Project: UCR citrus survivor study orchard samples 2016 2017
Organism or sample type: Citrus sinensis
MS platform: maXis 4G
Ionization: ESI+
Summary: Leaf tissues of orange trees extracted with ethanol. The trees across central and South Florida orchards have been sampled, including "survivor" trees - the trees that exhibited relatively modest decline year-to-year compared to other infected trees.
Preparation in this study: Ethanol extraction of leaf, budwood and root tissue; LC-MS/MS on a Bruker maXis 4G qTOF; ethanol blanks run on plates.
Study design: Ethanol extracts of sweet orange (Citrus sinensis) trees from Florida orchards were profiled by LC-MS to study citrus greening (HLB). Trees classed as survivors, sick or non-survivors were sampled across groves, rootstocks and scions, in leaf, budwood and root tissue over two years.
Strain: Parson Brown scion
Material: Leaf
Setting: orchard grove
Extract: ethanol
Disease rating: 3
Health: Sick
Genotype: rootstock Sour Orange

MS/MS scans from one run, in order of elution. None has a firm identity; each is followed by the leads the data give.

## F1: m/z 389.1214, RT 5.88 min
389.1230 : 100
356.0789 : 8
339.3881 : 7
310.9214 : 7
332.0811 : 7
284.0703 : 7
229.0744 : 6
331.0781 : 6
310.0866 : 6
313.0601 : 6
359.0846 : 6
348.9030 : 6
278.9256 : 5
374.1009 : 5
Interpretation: Composition C20H21O8+; not identified further. This scan alone may not settle the call.

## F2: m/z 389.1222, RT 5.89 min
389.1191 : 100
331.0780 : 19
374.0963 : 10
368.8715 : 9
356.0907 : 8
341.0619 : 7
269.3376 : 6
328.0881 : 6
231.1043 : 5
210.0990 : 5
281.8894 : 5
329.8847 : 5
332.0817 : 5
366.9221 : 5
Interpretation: Composition C20H21O8+; not identified further. This scan alone may not settle the call.

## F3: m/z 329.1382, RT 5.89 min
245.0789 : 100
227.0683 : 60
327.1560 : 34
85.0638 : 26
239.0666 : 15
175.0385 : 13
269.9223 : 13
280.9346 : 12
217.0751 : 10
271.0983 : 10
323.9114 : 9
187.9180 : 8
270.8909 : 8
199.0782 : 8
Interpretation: Likely formula C19H20O5 ([M+H]+, ion C19H21O5+).
Peak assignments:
85.0638 = C5H9O+
175.0385 = C10H7O3+
227.0683 = C14H11O3+
245.0789 = C14H13O4+ (loss of C5H8O)
271.0983 = C16H15O4+ (loss of C3H6O)
Candidates, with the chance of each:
0.11 CC(C)CC(=O)OC1C(O)c2c(ccc3ccc(=O)oc23)OC1(C)C as [M+H-H2O]+
0.07 CC1(C)Oc2ccc3ccc(=O)oc3c2C(O)C1OC1CCCCO1 as [M+H-H2O]+
0.03 CC1(C)C=CC(=O)c2c1ccc1c2C(OC2CCCCO2)OC1=O as [M+H]+
0.79 not listed

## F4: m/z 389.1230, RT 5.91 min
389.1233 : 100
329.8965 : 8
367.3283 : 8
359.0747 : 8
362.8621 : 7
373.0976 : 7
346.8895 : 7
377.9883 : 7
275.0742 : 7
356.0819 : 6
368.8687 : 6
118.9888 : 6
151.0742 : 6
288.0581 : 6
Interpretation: Composition C20H21O8+; not identified further. This scan alone may not settle the call.

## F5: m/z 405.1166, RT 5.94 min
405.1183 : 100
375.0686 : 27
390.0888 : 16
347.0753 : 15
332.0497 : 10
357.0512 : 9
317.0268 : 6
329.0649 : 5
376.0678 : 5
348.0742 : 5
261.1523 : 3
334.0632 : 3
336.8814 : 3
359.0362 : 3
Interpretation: Likely formula C20H20O9 ([M+H]+, ion C20H21O9+). Likely class: Flavonoids.
Peak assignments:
317.0268 = C15H9O8+ (loss of C5H12O)
329.0649 = C17H13O7+ (loss of C3H8O2)
347.0753 = C17H15O8+ (loss of C3H6O)
375.0686 = C18H15O9+ (loss of C2H6)
405.1183 = C20H21O9+ (precursor)
Candidates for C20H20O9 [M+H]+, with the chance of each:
0.14 5,4'-Dihydroxy-3,6,7,8,3'-pentamethoxyflavone, COc1cc(-c2oc3c(OC)c(OC)c(OC)c(O)c3c(=O)c2OC)ccc1O
0.13 5,3'-dihydroxy-3,6,7,8,4'-pentamethoxyflavone, COc1ccc(-c2oc3c(OC)c(OC)c(OC)c(O)c3c(=O)c2OC)cc1O
0.04 COc1cc(-c2oc3c(OC)c(OC)c(O)c(OC)c3c(=O)c2OC)ccc1O
0.04 COc1ccc(-c2oc3c(OC)c(OC)c(O)c(O)c3c(=O)c2OC)cc1OC
0.65 not listed

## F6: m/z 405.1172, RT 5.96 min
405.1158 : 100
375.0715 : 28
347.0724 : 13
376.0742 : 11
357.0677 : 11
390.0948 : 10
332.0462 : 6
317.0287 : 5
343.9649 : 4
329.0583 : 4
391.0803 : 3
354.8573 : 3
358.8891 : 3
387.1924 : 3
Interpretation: Likely formula C20H20O9 ([M+H]+, ion C20H21O9+).

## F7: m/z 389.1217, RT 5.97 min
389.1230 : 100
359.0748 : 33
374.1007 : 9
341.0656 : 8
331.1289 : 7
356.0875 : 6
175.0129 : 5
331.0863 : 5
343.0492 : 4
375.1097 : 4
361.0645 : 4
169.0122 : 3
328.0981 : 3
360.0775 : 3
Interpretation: Likely formula C20H20O8 ([M+H]+, ion C20H21O8+). Likely class: Flavonoids. This scan alone may not settle the call.
Peak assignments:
169.0122 = C7H5O5+
341.0656 = C18H13O7+ (loss of C2H8O)
359.0748 = C18H15O8+ (loss of C2H6)
375.1097 = C19H19O8+ (loss of CH2)
389.1230 = C20H21O8+ (precursor)

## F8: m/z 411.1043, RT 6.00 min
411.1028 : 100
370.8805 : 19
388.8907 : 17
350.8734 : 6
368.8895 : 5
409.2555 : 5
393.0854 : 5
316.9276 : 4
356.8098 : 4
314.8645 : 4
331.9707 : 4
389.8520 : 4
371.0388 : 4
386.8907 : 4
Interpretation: Tentative composition C20H20NaO8+. This scan alone may not settle the call.

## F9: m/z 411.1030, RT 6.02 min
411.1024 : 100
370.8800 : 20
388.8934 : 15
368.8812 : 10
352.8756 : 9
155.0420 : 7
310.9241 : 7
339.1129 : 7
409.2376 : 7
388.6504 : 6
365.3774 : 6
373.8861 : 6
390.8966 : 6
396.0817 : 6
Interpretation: Tentative composition C20H20NaO8+. This scan alone may not settle the call.

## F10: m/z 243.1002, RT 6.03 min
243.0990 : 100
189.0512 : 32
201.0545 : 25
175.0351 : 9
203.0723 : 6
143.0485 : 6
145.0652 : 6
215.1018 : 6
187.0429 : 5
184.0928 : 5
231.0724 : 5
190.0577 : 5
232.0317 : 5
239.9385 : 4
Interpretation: Tentative composition C15H15O3+.

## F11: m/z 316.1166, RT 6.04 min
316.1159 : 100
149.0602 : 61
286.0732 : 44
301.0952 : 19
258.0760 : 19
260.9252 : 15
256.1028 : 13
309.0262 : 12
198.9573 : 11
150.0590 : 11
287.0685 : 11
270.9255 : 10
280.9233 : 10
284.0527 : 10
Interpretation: Composition C17H18NO5+; not identified further. This scan alone may not settle the call.

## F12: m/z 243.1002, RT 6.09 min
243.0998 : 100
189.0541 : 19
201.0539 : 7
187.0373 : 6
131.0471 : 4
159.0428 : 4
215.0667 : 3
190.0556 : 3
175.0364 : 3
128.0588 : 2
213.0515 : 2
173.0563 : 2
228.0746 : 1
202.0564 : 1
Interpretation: Composition C15H15O3+; not identified further. This scan alone may not settle the call.
Peak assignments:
159.0428 = C10H7O2+ (loss of C5H8O)
187.0373 = C11H7O3+ (loss of C4H8)
189.0541 = C11H9O3+ (loss of C4H6)
201.0539 = C12H9O3+ (loss of C3H6)
243.0998 = C15H15O3+ (precursor)
Candidates, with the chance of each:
0.19 Auraptenol, C=C(C)C(O)Cc1c(OC)ccc2ccc(=O)oc12 as [M+H-H2O]+
0.05 Meranzin, COc1ccc2ccc(=O)oc2c1CC(O)C(C)(C)O as [M+H-2H2O]+
0.76 not listed

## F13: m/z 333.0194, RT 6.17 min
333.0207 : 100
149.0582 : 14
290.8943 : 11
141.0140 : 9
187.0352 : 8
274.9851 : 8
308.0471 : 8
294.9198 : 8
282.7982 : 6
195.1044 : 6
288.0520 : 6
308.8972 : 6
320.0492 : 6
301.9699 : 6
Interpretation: Composition C14H9ClF2N2NaO2+; not identified further. This ion alone may not settle the call.

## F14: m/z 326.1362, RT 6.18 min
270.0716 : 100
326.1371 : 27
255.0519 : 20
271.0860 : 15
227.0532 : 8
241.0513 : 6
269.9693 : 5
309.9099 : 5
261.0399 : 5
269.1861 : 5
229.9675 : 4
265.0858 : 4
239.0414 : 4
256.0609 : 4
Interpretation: Tentative composition C19H20NO4+. This scan alone may not settle the call. Much of the strong signal is not assigned to this ion.

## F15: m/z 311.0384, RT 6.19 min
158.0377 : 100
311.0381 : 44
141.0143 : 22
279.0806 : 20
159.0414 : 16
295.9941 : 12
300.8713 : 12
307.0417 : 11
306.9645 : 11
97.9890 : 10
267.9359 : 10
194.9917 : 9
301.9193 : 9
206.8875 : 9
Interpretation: Composition C14H10ClF2N2O2+; not identified further.

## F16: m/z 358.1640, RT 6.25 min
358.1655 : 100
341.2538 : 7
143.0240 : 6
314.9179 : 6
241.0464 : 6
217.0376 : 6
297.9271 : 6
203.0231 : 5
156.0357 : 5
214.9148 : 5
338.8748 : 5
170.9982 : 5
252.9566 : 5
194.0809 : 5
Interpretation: Tentative composition C20H24NO5+. This scan alone may not settle the call.

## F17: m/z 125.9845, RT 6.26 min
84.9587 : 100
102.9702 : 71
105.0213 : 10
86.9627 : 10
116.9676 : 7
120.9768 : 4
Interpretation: Likely calcium adduct ion: CaC3H4NO2+.

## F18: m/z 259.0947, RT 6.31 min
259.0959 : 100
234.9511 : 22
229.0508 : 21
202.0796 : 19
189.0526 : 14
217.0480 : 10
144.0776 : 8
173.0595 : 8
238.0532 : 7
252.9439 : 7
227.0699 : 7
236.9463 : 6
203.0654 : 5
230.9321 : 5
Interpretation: Composition C15H15O4+; not identified further. This scan alone may not settle the call.

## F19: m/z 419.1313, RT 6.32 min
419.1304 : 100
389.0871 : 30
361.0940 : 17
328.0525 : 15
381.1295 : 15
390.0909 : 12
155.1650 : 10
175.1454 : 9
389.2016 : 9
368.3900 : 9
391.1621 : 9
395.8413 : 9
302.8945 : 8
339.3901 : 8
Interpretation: Composition C21H23O9+; not identified further. This scan alone may not settle the call.

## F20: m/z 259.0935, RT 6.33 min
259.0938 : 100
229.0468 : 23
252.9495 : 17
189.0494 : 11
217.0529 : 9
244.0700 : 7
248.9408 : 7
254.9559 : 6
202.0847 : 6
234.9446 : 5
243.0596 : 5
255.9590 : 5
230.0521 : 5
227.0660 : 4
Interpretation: Precursor loses CH4O to 227.0660.

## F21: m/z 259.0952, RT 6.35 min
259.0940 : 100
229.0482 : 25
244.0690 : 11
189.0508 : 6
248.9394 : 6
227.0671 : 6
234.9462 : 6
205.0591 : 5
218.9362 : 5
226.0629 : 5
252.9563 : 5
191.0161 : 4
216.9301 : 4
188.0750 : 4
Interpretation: Composition C15H15O4+; not identified further. This scan alone may not settle the call.

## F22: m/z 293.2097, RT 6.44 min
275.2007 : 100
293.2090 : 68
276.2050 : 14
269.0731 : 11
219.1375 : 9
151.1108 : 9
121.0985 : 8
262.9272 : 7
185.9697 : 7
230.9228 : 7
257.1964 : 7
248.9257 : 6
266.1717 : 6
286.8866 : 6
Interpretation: Likely formula C18H28O3 ([M+H]+, ion C18H29O3+). This scan alone may not settle the call.
Peak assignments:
151.1108 = C10H15O+
219.1375 = C14H19O2+ (loss of C4H10O)
275.2007 = C18H27O2+ (loss of H2O)
293.2090 = C18H29O3+ (precursor)

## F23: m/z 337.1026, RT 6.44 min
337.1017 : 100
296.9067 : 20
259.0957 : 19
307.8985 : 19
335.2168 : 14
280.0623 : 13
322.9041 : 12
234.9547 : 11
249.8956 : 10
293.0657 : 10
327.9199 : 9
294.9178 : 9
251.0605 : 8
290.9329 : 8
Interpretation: Tentative composition C18H18NaO5+. This ion alone may not settle the call.

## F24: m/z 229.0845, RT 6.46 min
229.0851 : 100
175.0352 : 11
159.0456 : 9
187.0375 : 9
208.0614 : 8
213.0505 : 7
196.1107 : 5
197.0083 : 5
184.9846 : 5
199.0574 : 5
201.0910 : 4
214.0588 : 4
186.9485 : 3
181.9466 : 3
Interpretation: Composition C14H13O3+; not identified further. This scan alone may not settle the call.

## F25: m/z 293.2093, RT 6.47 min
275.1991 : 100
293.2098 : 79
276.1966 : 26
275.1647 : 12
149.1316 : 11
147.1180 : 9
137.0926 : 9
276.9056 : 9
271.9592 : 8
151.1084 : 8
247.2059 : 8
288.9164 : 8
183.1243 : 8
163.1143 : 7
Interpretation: Tentative composition C18H29O3+.
Peak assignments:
147.1180 = C11H15+
149.1316 = C11H17+
247.2059 = C17H27O+ (loss of CH2O2)
275.1991 = C18H27O2+ (loss of H2O)
293.2098 = C18H29O3+ (precursor)

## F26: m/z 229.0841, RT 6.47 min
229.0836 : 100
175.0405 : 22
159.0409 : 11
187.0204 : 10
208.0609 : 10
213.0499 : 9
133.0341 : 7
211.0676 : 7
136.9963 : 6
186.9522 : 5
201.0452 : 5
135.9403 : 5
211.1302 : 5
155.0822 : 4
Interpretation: Composition C14H13O3+; not identified further. This scan alone may not settle the call.

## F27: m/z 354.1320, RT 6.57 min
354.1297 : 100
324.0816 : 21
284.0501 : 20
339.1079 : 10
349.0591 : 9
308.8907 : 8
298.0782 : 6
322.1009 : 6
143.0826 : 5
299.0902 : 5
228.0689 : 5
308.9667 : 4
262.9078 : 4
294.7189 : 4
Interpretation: Tentative composition C20H20NO5+. This scan alone may not settle the call.

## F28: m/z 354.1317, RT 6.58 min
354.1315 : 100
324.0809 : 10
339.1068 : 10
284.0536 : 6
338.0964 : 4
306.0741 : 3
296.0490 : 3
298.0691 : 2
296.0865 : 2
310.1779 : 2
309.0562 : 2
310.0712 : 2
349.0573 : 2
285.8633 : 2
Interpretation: Composition C20H20NO5+; not identified further. This scan alone may not settle the call.

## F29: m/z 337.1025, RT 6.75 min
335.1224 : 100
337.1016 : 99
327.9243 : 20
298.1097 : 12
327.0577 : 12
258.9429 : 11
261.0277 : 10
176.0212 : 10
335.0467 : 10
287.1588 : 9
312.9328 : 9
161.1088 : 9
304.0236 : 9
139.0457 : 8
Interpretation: Tentative composition C18H18NaO5+. This ion alone may not settle the call.
